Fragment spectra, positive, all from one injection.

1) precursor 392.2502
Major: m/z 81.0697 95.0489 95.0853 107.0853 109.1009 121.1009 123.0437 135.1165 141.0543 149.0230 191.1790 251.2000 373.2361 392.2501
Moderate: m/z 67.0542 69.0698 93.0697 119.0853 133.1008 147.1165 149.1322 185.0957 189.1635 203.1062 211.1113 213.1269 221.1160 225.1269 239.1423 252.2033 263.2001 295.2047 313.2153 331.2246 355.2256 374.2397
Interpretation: C23H35O5+; most likely C23H34O5 as [M+H]+. No structure assigned. The selected precursor is its M+1 isotope peak. Confidence 0.79. Eluted at 6.5 min.

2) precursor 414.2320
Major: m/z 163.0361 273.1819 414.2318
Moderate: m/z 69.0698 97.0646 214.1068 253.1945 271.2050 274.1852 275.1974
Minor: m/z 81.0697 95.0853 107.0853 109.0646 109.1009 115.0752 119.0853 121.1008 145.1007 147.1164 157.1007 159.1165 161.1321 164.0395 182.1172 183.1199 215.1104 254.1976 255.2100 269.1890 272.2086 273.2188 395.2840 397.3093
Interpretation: Low-mass fragments fit 161.1321 C12H17+, 159.1165 C12H15+, 157.1007 C12H13+, 147.1164 C11H15+, 119.0853 C9H11+, 109.1009 C8H13+, 109.0646 C7H9O+, 97.0646 C6H9O+, 81.0697 C6H9+, 69.0698 C5H9+. Formula: undetermined. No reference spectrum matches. Eluted at 6.5 min.

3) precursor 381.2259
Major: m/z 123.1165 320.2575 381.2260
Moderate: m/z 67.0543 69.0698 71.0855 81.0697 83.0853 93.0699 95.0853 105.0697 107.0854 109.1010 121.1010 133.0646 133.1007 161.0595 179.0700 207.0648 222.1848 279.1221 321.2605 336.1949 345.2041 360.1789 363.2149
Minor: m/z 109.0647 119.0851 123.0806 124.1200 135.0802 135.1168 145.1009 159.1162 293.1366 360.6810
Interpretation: Best ion formula, uncertain: C21H33O6+. Confidence 0.59. Eluted at 6.5 min.
Fragment ions: m/z 381.2260 C21H33O6+ precursor | m/z 363.2149 C21H31O5+ loss of H2O | m/z 345.2041 C21H29O4+ loss of 2 H2O | m/z 279.1221 C15H19O5+ loss of C6H14O | m/z 207.0648 C11H11O4+ loss of C10H22O2 | m/z 179.0700 C10H11O3+ | m/z 161.0595 C10H9O2+ | m/z 159.1162 C12H15+ | m/z 145.1009 C11H13+ | m/z 135.1168 C10H15+ | m/z 135.0802 C9H11O+ | m/z 133.1007 C10H13+ | m/z 133.0646 C9H9O+ | m/z 123.1165 C9H15+ | m/z 123.0806 C8H11O+ | m/z 119.0851 C9H11+ | m/z 109.1010 C8H13+ | m/z 109.0647 C7H9O+ | m/z 107.0854 C8H11+ | m/z 105.0697 C8H9+ | m/z 95.0853 C7H11+ | m/z 93.0699 C7H9+ | m/z 83.0853 C6H11+ | m/z 81.0697 C6H9+ | m/z 71.0855 C5H11+ | m/z 69.0698 C5H9+ | m/z 67.0543 C5H7+

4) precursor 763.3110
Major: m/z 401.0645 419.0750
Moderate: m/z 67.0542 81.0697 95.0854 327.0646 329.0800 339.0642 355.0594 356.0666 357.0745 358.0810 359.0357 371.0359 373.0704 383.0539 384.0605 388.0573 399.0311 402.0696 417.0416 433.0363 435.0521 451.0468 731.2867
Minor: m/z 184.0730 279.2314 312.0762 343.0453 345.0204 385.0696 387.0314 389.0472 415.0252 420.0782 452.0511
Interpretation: Neutral losses: CH4O to 731.2867. Low-mass fragments fit 95.0854 C7H11+, 81.0697 C6H9+, 67.0542 C5H7+. Formula: undetermined. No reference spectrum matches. Eluted at 6.5 min.

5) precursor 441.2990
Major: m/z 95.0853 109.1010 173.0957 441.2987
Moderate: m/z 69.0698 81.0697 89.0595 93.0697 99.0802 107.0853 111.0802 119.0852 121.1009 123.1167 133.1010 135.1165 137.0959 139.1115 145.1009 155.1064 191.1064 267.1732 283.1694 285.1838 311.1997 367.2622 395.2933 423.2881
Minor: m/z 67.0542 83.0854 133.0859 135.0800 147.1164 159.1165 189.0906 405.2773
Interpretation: C28H41O4+; most likely C28H40O4 as [M+H]+. No structure assigned. Likely class: Steroids and steroid derivatives. Confidence 0.80. Eluted at 6.5 min.
Fragment ions: m/z 441.2987 C28H41O4+ precursor | m/z 423.2881 C28H39O3+ loss of H2O | m/z 405.2773 C28H37O2+ loss of 2 H2O | m/z 395.2933 C27H39O2+ loss of CH2O2 | m/z 367.2622 C25H35O2+ loss of C3H6O2 | m/z 311.1997 C21H27O2+ loss of C7H14O2 | m/z 285.1838 C19H25O2+ loss of C9H16O2 | m/z 283.1694 C19H23O2+ loss of C9H18O2 | m/z 267.1732 C19H23O+ loss of C9H18O3 | m/z 191.1064 C12H15O2+ | m/z 189.0906 C12H13O2+ | m/z 173.0957 C12H13O+ | m/z 159.1165 C12H15+ | m/z 155.1064 C9H15O2+ | m/z 147.1164 C11H15+ | m/z 145.1009 C11H13+ | m/z 139.1115 C9H15O+ | m/z 137.0959 C9H13O+ | m/z 135.1165 C10H15+ | m/z 135.0800 C9H11O+ | m/z 133.1010 C10H13+ | m/z 123.1167 C9H15+ | m/z 119.0852 C9H11+ | m/z 111.0802 C7H11O+ | m/z 109.1010 C8H13+ | m/z 107.0853 C8H11+ | m/z 99.0802 C6H11O+ | m/z 95.0853 C7H11+ | m/z 93.0697 C7H9+ | m/z 83.0854 C6H11+ | m/z 81.0697 C6H9+ | m/z 69.0698 C5H9+ | m/z 67.0542 C5H7+

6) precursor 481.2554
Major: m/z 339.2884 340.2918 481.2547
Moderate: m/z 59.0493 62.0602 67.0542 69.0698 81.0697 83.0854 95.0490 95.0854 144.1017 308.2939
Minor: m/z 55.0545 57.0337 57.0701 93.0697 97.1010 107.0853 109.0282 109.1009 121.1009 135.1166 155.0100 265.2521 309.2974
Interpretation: Ion formula C27H38NaO6+; adduct and structure open. Another ion of the same compound would help confirm this. Much of the strong signal is not assigned to this ion. Eluted at 6.6 min.

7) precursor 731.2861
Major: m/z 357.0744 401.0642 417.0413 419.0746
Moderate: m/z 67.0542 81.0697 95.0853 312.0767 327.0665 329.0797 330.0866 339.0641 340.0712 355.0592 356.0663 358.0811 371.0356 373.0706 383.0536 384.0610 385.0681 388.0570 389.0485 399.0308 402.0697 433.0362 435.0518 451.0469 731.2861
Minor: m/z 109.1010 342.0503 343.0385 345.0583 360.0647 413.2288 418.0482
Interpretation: Low-mass fragments fit 109.1010 C8H13+, 95.0853 C7H11+, 81.0697 C6H9+, 67.0542 C5H7+. Ranked ion formulas (unconfirmed): C35H48NaO15+ (94% of fragment height). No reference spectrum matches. Eluted at 6.6 min.

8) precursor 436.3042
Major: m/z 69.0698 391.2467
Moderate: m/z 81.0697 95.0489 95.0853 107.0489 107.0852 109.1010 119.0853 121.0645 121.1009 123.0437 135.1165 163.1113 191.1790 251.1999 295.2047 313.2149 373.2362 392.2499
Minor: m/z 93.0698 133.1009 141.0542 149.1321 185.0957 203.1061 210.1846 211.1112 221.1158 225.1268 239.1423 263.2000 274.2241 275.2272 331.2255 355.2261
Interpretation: C25H42NO5+; most likely C25H38O5 as [M+NH4]+. No structure assigned. Confidence 0.81. Eluted at 6.6 min.
Fragment ions: m/z 391.2467 C23H35O5+ loss of C2H7N | m/z 373.2362 C23H33O4+ loss of C2H9NO | m/z 355.2261 C23H31O3+ loss of C2H11NO2 | m/z 331.2255 C21H31O3+ loss of C4H11NO2 | m/z 263.2000 C17H27O2+ loss of C8H15NO3 | m/z 251.1999 C16H27O2+ loss of C9H15NO3 | m/z 239.1423 C17H19O+ loss of C8H23NO4 | m/z 225.1268 C16H17O+ | m/z 221.1158 C13H17O3+ | m/z 211.1112 C15H15O+ | m/z 210.1846 C13H24NO+ | m/z 203.1061 C13H15O2+ | m/z 191.1790 C14H23+ | m/z 185.0957 C13H13O+ | m/z 163.1113 C11H15O+ | m/z 149.1321 C11H17+ | m/z 141.0542 C7H9O3+ | m/z 135.1165 C10H15+ | m/z 133.1009 C10H13+ | m/z 123.0437 C7H7O2+ | m/z 121.0645 C8H9O+ | m/z 119.0853 C9H11+ | m/z 109.1010 C8H13+ | m/z 107.0852 C8H11+ | m/z 107.0489 C7H7O+ | m/z 95.0853 C7H11+ | m/z 95.0489 C6H7O+ | m/z 93.0698 C7H9+ | m/z 81.0697 C6H9+ | m/z 69.0698 C5H9+

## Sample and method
Organism or sample type: Alternaria
Instrument: Q Exactive
Time: 3 weeks
Material: fungal culture extract
Extract: ethyl acetate
Method: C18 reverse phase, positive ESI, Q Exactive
Dataset: Chemical and Genetic Fungal Diversity
Repository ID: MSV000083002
